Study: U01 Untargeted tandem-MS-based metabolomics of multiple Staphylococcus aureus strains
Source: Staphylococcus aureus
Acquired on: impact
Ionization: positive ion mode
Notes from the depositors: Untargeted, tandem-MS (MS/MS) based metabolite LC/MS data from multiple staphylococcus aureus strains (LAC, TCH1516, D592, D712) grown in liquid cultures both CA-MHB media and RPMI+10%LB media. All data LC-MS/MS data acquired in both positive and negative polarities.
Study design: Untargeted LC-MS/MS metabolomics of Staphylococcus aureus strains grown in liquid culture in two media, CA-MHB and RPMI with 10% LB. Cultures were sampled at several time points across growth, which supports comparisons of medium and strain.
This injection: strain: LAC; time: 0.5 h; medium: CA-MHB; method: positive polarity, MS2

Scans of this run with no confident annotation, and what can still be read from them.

{"spectrum_id": 1, "pepmass": 243.1338, "retention_time_s": 40, "mzs": [225.1607, 141.1015, 197.1645, 113.1060, 152.1431, 112.0743, 86.0963, 226.1651, 84.0421, 170.1026], "intensities": [100, 89, 64, 59, 48, 31, 22, 21, 21, 19], "ann": ["", "C7H13N2O+", "", "C6H13N2+", "C10H18N+", "C6H10NO+", "C5H12N+", "", "", ""]}
Ion formula probably C11H19N2O4+.

{"spectrum_id": 2, "pepmass": 261.1443, "retention_time_s": 40, "mzs": [110.0704, 84.0437, 197.1284, 86.0959, 132.1020, 227.1143, 102.0550, 198.1306, 243.1353, 156.0762], "intensities": [100, 81, 44, 38, 30, 24, 22, 8, 8, 6], "ann": ["", "C4H6NO+", "C10H17N2O2+", "C5H12N+", "C6H14NO2+", "", "C4H8NO2+", "", "", ""]}
Composition C11H21N2O5+; not identified further. Likely class: Carboxylic acids and derivatives.

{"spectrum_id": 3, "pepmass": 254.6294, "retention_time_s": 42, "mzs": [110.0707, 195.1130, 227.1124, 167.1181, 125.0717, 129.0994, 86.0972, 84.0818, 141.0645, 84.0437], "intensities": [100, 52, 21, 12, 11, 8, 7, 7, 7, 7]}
Unassigned.

{"spectrum_id": 4, "pepmass": 231.1702, "retention_time_s": 44, "mzs": [86.0953, 142.1036, 114.1098, 110.0703, 87.1005, 113.1054, 141.1038, 102.0551, 212.1096, 96.0771], "intensities": [100, 23, 21, 16, 13, 12, 10, 9, 8, 7], "ann": ["C5H12N+", "", "", "", "", "C6H13N2+", "", "C4H8NO2+", "", ""]}
C11H23N2O3+; most likely C11H22N2O3 as [M+H]+. No structure assigned.

{"spectrum_id": 5, "pepmass": 346.1949, "retention_time_s": 51, "mzs": [201.1234, 183.1125, 156.1017, 138.0908, 102.0542, 184.1152, 202.1264, 262.1389, 173.1282, 118.0858], "intensities": [100, 97, 28, 25, 16, 11, 11, 10, 9, 7], "ann": ["C9H17N2O3+", "C9H15N2O2+", "C8H14NO2+", "C8H12NO+", "C4H8NO2+", "", "", "C10H20N3O5+", "C8H17N2O2+", "C5H12NO2+"]}
C15H28N3O6+; most likely C15H27N3O6 as [M+H]+. No structure assigned.
Candidates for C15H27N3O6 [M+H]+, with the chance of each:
- 47% Glu-Val-Val, CC(C)C(NC(=O)C(NC(=O)C(N)CCC(=O)O)C(C)C)C(=O)O
- 53% none of these

{"spectrum_id": 6, "pepmass": 376.1712, "retention_time_s": 53, "mzs": [181.0607, 199.0716, 201.1235, 132.1015, 102.0547, 217.0824, 247.1284, 166.0857, 227.0677, 139.0501], "intensities": [100, 68, 63, 30, 25, 25, 25, 20, 19, 19], "ann": ["C8H9N2O3+", "C8H11N2O4+", "C9H17N2O3+", "C6H14NO2+", "C4H8NO2+", "C8H13N2O5+", "C10H19N2O5+", "C9H12NO2+", "", "C6H7N2O2+"]}
[M+H]+ of C15H25N3O8; a weak lead is Glu-Asp-Leu, CC(C)CC(NC(=O)C(CC(=O)O)NC(=O)C(N)CCC(=O)O)C(=O)O or something close to it.
Candidates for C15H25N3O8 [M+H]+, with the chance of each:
- 18% Glu-Asp-Leu, CC(C)CC(NC(=O)C(CC(=O)O)NC(=O)C(N)CCC(=O)O)C(=O)O
- 8% Glu-Asp-Ile, CCC(C)C(NC(=O)C(CC(=O)O)NC(=O)C(N)CCC(=O)O)C(=O)O
- 74% none of these

{"spectrum_id": 7, "pepmass": 588.2983, "retention_time_s": 54, "mzs": [187.1075, 285.1196, 286.1043, 303.1294, 202.0822, 304.1143, 385.1734, 384.1867, 357.1774, 268.0927], "intensities": [100, 54, 37, 31, 28, 18, 14, 13, 12, 12], "ann": ["C8H15N2O3+", "", "", "", "", "", "C21H25N2O5+", "", "C15H25N4O6+", ""]}
C24H42N7O10+; most likely C24H41N7O10 as [M+H]+. No structure assigned. Likely class: Carboxylic acids and derivatives.

{"spectrum_id": 8, "pepmass": 418.1456, "retention_time_s": 56, "mzs": [102.0538, 148.0616, 130.0495, 84.0438, 391.1984, 187.1429, 241.0805, 175.1194, 217.0801, 110.0705], "intensities": [100, 75, 71, 55, 33, 32, 30, 24, 24, 24], "ann": ["C4H8NO2+", "", "C5H8NO3+", "C4H6NO+", "", "C9H19N2O2+", "C10H13N2O5+", "", "C8H13N2O5+", "C5H8N3+"]}
C16H24N3O10+; most likely C16H23N3O10 as [M+H]+. No structure assigned. This scan alone may not settle the call.

{"spectrum_id": 9, "pepmass": 318.1662, "retention_time_s": 57, "mzs": [172.1151, 217.1370, 143.1171, 132.1020, 86.0967, 189.1239, 84.0443, 102.0538, 141.0665, 169.0626], "intensities": [100, 73, 64, 56, 37, 33, 25, 24, 23, 19], "ann": ["", "", "C7H15N2O+", "C6H14NO2+", "C5H12N+", "C8H17N2O3+", "C4H6NO+", "C4H8NO2+", "C6H9N2O2+", ""]}
C13H24N3O6+; most likely C13H23N3O6 as [M+H]+. No structure assigned. This scan alone may not settle the call.

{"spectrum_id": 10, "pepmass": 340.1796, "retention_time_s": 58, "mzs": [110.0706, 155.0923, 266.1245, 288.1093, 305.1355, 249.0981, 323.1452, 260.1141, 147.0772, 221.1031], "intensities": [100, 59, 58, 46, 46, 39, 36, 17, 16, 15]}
Reads as metal adduct ion.

{"spectrum_id": 11, "pepmass": 229.1183, "retention_time_s": 58, "mzs": [84.0428, 114.0901, 227.1760, 183.1124, 116.0713, 141.1011, 113.1060, 138.0909, 118.0854, 115.0936], "intensities": [100, 79, 78, 51, 36, 35, 29, 27, 24, 20], "ann": ["C4H6NO+", "C6H12NO+", "", "C9H15N2O2+", "C5H10NO2+", "C7H13N2O+", "C6H13N2+", "C8H12NO+", "C5H12NO2+", ""]}
C10H17N2O4+; most likely C10H16N2O4 as [M+H]+. No structure assigned.

{"spectrum_id": 12, "pepmass": 552.2287, "retention_time_s": 62, "mzs": [203.1023, 136.0752, 204.1060, 159.0770, 137.0794, 187.0721, 366.1643, 350.1334, 188.0705, 119.0486], "intensities": [100, 58, 11, 10, 6, 6, 4, 2, 2, 2], "ann": ["C8H15N2O4+", "C8H10NO+", "", "C6H11N2O3+", "", "", "C17H24N3O6+", "", "", ""]}
[M+H]+ of C24H33N5O10; a weak lead is CC(NC(=O)C(N)CC(=O)O)C(=O)NC(Cc1ccc(O)cc1)C(=O)N1CCCC1C(=O)NC(CO)C(=O)O or something close to it.
Candidates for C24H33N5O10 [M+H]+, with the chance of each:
- 55% CC(NC(=O)C(N)CC(=O)O)C(=O)NC(Cc1ccc(O)cc1)C(=O)N1CCCC1C(=O)NC(CO)C(=O)O
- 45% none of these

{"spectrum_id": 13, "pepmass": 441.2340, "retention_time_s": 64, "mzs": [169.1332, 244.1293, 227.1026, 197.1283, 147.0760, 230.1130, 173.1287, 326.1714, 116.0694, 188.0710], "intensities": [100, 98, 84, 60, 45, 30, 26, 25, 23, 12], "ann": ["C9H17N2O+", "", "C10H15N2O4+", "C10H17N2O2+", "C5H11N2O3+", "C9H16N3O4+", "C8H17N2O2+", "C15H24N3O5+", "C5H10NO2+", "C11H10NO2+"]}
C20H33N4O7+; most likely C20H32N4O7 as [M+H]+. No structure assigned. This scan alone may not settle the call.

{"spectrum_id": 14, "pepmass": 261.0905, "retention_time_s": 67, "mzs": [133.0310, 213.0869, 104.0521, 167.0798, 84.0441, 130.0481, 110.0681, 150.0592, 139.0856, 84.0794], "intensities": [100, 82, 67, 58, 49, 46, 43, 30, 26, 20], "ann": ["C5H9O2S+", "C9H13N2O4+", "C4H10NS+", "C8H11N2O2+", "C4H6NO+", "C5H8NO3+", "", "", "C7H11N2O+", "C5H10N+"]}
C10H17N2O4S+; most likely C10H16N2O4S as [M+H]+. No structure assigned. Likely class: Carboxylic acids and derivatives.
Candidates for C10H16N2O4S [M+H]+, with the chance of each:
- 36% PyroGlu-Met, CSCCC(NC(=O)C1CCC(=O)N1)C(=O)O
- 64% none of these

{"spectrum_id": 15, "pepmass": 465.1803, "retention_time_s": 67, "mzs": [188.0706, 146.0598, 205.0971, 189.0736, 144.0800, 159.0917, 170.0581, 132.0801, 147.0640], "intensities": [100, 22, 12, 9, 4, 4, 2, 2, 1], "ann": ["C11H10NO2+", "C9H8NO+", "C11H13N2O2+", "", "C10H10N+", "C10H11N2+", "", "", ""]}
Ion formula probably C21H29N4O6S+.
Candidates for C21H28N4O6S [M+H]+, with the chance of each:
- 15% CSCCC(NC(=O)C(N)CCC(=O)O)C(=O)NC(Cc1c[nH]c2ccccc12)C(=O)O
- 10% CSCCC(N)C(=O)NC(CCC(=O)O)C(=O)NC(Cc1c[nH]c2ccccc12)C(=O)O
- 75% none of these

{"spectrum_id": 16, "pepmass": 375.2236, "retention_time_s": 68, "mzs": [217.0816, 102.0538, 129.1017, 86.0941, 182.0452, 132.1003, 199.0722, 84.0435, 171.1128, 143.1172], "intensities": [100, 67, 67, 39, 35, 33, 32, 30, 27, 20], "ann": ["C8H13N2O5+", "C4H8NO2+", "C6H13N2O+", "", "C8H8NO4+", "C6H14NO2+", "", "C4H6NO+", "C8H15N2O2+", "C7H15N2O+"]}
C16H31N4O6+; most likely C16H30N4O6 as [M+H]+. No structure assigned.

{"spectrum_id": 17, "pepmass": 690.3304, "retention_time_s": 69, "mzs": [330.1649, 401.2387, 312.1539, 690.3326, 244.0934, 187.1074, 429.2333, 244.1289, 215.1034, 346.1250], "intensities": [100, 50, 50, 44, 43, 38, 38, 31, 29, 28], "ann": ["", "", "", "C28H48N7O13+ precursor", "", "C8H15N2O3+", "", "", "", ""]}
C28H48N7O13+; most likely C28H47N7O13 as [M+H]+. No structure assigned.

{"spectrum_id": 18, "pepmass": 530.2929, "retention_time_s": 70, "mzs": [244.0927, 261.1193, 171.1113, 202.0821, 227.0661, 147.0760, 157.0965, 226.0816, 270.1805, 129.1017], "intensities": [100, 82, 47, 36, 34, 34, 30, 24, 21, 20], "ann": ["", "", "C8H15N2O2+", "", "", "C5H11N2O3+", "C7H13N2O2+", "", "C13H24N3O3+", "C6H13N2O+"]}
[M+H]+ of C22H39N7O8; a weak lead is CCC(C)C(N)C(=O)NCC(=O)NC(C(=O)NC(CC(N)=O)C(=O)NC(CCC(N)=O)C(=O)O)C(C)C or something close to it.
Candidates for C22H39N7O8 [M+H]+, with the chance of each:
- 14% CCC(C)C(N)C(=O)NCC(=O)NC(C(=O)NC(CC(N)=O)C(=O)NC(CCC(N)=O)C(=O)O)C(C)C
- 3% CC(C)CC(N)C(=O)NCC(=O)NC(C(=O)NC(CC(N)=O)C(=O)NC(CCC(N)=O)C(=O)O)C(C)C (in silico)
- 83% none of these

{"spectrum_id": 19, "pepmass": 562.2729, "retention_time_s": 72, "mzs": [214.1198, 245.0764, 343.1633, 244.0931, 344.1474, 215.1037, 217.0808, 215.1379, 358.1619, 219.1343], "intensities": [100, 83, 69, 52, 51, 45, 37, 33, 30, 29], "ann": ["", "C9H13N2O6+", "", "", "", "", "C8H13N2O5+", "C10H19N2O3+", "", "C9H19N2O4+"]}
C23H40N5O11+; most likely C23H39N5O11 as [M+H]+. No structure assigned.

{"spectrum_id": 20, "pepmass": 444.2447, "retention_time_s": 76, "mzs": [244.1296, 188.0699, 147.0759, 231.0973, 173.1284, 146.0604, 227.1026, 130.0476, 197.1282, 110.0721], "intensities": [100, 59, 45, 25, 20, 15, 13, 12, 12, 11], "ann": ["", "C11H10NO2+", "C5H11N2O3+", "C9H15N2O5+", "C8H17N2O2+", "C9H8NO+", "C10H15N2O4+", "", "C10H17N2O2+", ""]}
Ion formula probably C19H34N5O7+.

{"spectrum_id": 21, "pepmass": 472.2033, "retention_time_s": 77, "mzs": [211.1073, 169.0977, 102.0546, 227.0667, 133.0605, 212.1102, 141.1020, 244.0927, 113.0314, 244.1303], "intensities": [100, 25, 13, 12, 12, 12, 12, 8, 6, 4], "ann": ["C10H15N2O3+", "C8H13N2O2+", "C4H8NO2+", "C9H11N2O5+", "C4H9N2O3+", "", "C7H13N2O+", "C9H14N3O5+", "", ""]}
Ion formula probably C19H30N5O9+.

{"spectrum_id": 22, "pepmass": 360.2126, "retention_time_s": 77, "mzs": [86.0954, 199.1822, 129.1006, 112.1125, 247.1307, 110.0692, 169.1327, 156.0792, 226.1194, 102.0554], "intensities": [100, 44, 35, 23, 22, 20, 17, 16, 16, 15], "ann": ["C5H12N+", "", "C6H13N2O+", "C7H14N+", "C15H19O3+", "", "C9H17N2O+", "C11H10N+", "", "C4H8NO2+"]}
Composition C16H30N3O6+; not identified further. This scan alone may not settle the call.
Candidates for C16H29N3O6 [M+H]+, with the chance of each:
- 15% Leu-Leu-Asp, CC(C)CC(N)C(=O)NC(CC(C)C)C(=O)NC(CC(=O)O)C(=O)O
- 7% Ile-Leu-Asp, CCC(C)C(N)C(=O)NC(CC(C)C)C(=O)NC(CC(=O)O)C(=O)O
- 6% Leu-Asp-Leu, CC(C)CC(N)C(=O)NC(CC(=O)O)C(=O)NC(CC(C)C)C(=O)O
- 6% Ile-Ile-Asp, CCC(C)C(N)C(=O)NC(C(=O)NC(CC(=O)O)C(=O)O)C(C)CC
- 5% Leu-Ile-Asp, CCC(C)C(NC(=O)C(N)CC(C)C)C(=O)NC(CC(=O)O)C(=O)O
- 61% none of these

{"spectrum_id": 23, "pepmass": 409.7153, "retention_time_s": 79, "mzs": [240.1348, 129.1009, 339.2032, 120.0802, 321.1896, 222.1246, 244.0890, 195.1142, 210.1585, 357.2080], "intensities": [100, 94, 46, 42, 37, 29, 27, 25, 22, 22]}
Fragments with one fitting formula: 120.0802 C8H10N+.

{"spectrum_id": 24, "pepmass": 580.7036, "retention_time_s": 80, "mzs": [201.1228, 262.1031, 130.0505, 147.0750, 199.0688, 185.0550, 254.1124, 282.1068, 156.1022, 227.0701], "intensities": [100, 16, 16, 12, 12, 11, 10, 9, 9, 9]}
Fragments with one fitting formula: 156.1022 C8H14NO2+, 147.0750 C5H11N2O3+.

{"spectrum_id": 25, "pepmass": 276.1337, "retention_time_s": 81, "mzs": [120.0796, 231.1125, 186.0913, 121.0831, 103.0536, 84.0424, 232.1152, 187.0915, 259.1049, 175.0860], "intensities": [100, 19, 16, 9, 6, 5, 4, 2, 2, 2], "ann": ["C8H10N+", "C13H15N2O2+", "C12H12NO+", "", "C8H7+", "", "", "", "", ""]}
[M+H]+ of C14H17N3O3; a weak lead is Cyclo(S-Phe-S-Gln), NC(=O)CCC1NC(=O)C(Cc2ccccc2)NC1=O or something close to it.
Candidates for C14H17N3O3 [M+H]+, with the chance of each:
- 66% Cyclo(S-Phe-S-Gln), NC(=O)CCC1NC(=O)C(Cc2ccccc2)NC1=O
- 34% none of these

{"spectrum_id": 26, "pepmass": 849.3461, "retention_time_s": 82, "mzs": [849.3456, 245.0779, 375.1854, 262.1028, 242.1496, 358.1606, 217.0817, 588.2527, 475.1657, 716.3071], "intensities": [100, 30, 29, 29, 28, 27, 22, 20, 19, 15], "ann": ["C33H53N8O18+ precursor", "", "", "", "C11H20N3O3+", "", "", "", "", ""]}
Ion formula probably C33H53N8O18+.

{"spectrum_id": 27, "pepmass": 259.1071, "retention_time_s": 82, "mzs": [120.0808, 103.0522, 186.0914, 110.0719, 91.0550, 84.0455, 85.0478, 231.1026, 132.0985, 84.0791], "intensities": [100, 12, 12, 10, 8, 6, 5, 5, 5, 4], "ann": ["C8H10N+", "", "C12H12NO+", "", "C7H7+", "", "", "", "", "C5H10N+"]}
Ion formula probably C14H15N2O3+.

{"spectrum_id": 28, "pepmass": 376.1865, "retention_time_s": 85, "mzs": [233.1283, 136.0751, 116.0705, 279.1341, 234.1302, 137.0789, 261.1232, 280.1344, 164.0709, 129.1026], "intensities": [100, 91, 25, 16, 13, 8, 7, 4, 4, 4], "ann": ["C13H17N2O2+", "C8H10NO+", "C5H10NO2+", "C14H19N2O4+", "", "", "C14H17N2O3+", "", "", ""]}
[M+H]+ of C19H25N3O5; a weak lead is Pro-Tyr-Pro, O=C(NC(Cc1ccc(O)cc1)C(=O)N1CCCC1C(=O)O)C1CCCN1 or something close to it.
Candidates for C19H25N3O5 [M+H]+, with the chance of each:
- 64% Pro-Tyr-Pro, O=C(NC(Cc1ccc(O)cc1)C(=O)N1CCCC1C(=O)O)C1CCCN1
- 8% Tyr-Pro-Pro, NC(Cc1ccc(O)cc1)C(=O)N1CCCC1C(=O)N1CCCC1C(=O)O
- 28% none of these

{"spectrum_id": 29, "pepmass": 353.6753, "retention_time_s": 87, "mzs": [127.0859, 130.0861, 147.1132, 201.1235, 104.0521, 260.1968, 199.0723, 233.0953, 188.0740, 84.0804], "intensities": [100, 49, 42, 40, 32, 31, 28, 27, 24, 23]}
Fragments with one fitting formula: 84.0804 C5H10N+.

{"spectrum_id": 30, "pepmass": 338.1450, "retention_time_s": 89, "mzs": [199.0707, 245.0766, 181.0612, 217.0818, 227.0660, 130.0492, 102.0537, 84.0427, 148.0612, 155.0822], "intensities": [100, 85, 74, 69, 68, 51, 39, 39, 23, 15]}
Fragments with one fitting formula: 130.0492 C5H8NO3+, 102.0537 C4H8NO2+.

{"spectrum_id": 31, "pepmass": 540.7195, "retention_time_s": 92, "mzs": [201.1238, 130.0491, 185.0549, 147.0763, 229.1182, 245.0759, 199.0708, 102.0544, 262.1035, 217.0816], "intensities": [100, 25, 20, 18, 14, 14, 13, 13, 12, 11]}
Fragments with one fitting formula: 130.0491 C5H8NO3+, 102.0544 C4H8NO2+.

{"spectrum_id": 32, "pepmass": 382.1967, "retention_time_s": 94, "mzs": [207.1490, 164.1073, 136.0741, 208.1510, 235.1442, 192.1036, 339.1547, 108.0791, 382.1996, 240.0886], "intensities": [100, 37, 16, 16, 13, 9, 7, 7, 6, 6], "ann": ["C12H19N2O+", "C10H14NO+", "C8H10NO+", "", "C13H19N2O2+", "", "C16H23N2O6+", "C7H10N+", "C18H28N3O6+ precursor", ""]}
Ion formula probably C18H28N3O6+.

{"spectrum_id": 33, "pepmass": 374.2289, "retention_time_s": 95, "mzs": [233.1291, 136.0757, 199.1782, 86.0954, 116.0692, 279.1397, 261.1368, 129.1011, 139.0864, 130.0479], "intensities": [100, 82, 66, 49, 36, 23, 19, 17, 13, 13], "ann": ["", "C8H10NO+", "C11H23N2O+", "C5H12N+", "C5H10NO2+", "", "", "C6H13N2O+", "C7H11N2O+", "C5H8NO3+"]}
C17H32N3O6+; most likely C17H31N3O6 as [M+H]+. No structure assigned. This scan alone may not settle the call.
Candidates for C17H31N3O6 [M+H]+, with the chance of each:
- 16% Leu-Leu-Glu, CC(C)CC(N)C(=O)NC(CC(C)C)C(=O)NC(CCC(=O)O)C(=O)O
- 9% Ile-Ile-Glu, CCC(C)C(N)C(=O)NC(C(=O)NC(CCC(=O)O)C(=O)O)C(C)CC
- 6% Leu-Ile-Glu, CCC(C)C(NC(=O)C(N)CC(C)C)C(=O)NC(CCC(=O)O)C(=O)O
- 6% Ile-Leu-Glu, CCC(C)C(N)C(=O)NC(CC(C)C)C(=O)NC(CCC(=O)O)C(=O)O
- 63% none of these

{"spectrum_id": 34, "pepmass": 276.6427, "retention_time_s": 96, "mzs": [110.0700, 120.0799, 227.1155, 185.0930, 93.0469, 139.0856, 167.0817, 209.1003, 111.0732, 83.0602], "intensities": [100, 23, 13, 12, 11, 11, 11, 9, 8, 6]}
Not annotated.
